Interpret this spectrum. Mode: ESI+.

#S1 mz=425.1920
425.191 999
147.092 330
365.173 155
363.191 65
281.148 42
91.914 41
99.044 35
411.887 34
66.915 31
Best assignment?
Ion C20H29N2O8+, likely [M+H]+ of C20H28N2O8; structure open. A better scan would help confirm this. (p = 0.89). Observed at 2.6 min.
Annotated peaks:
425.191: precursor
363.191: C19H27N2O5+
147.092: C9H11N2+
99.044: C5H7O2+

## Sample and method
Organism or sample type: Mus musculus
Instrument: Q Exactive
Social defeat: SD
Treatment: vehicle (borate-buffered saline)
Material: feces
Setting: normal light:dark cycle
Strain: C57BL/6N
Method: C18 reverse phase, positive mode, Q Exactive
Latitude and longitude as deposited: 40.10 N, 107.25 W
Time: day 48
Study: ONR Primary - Stool
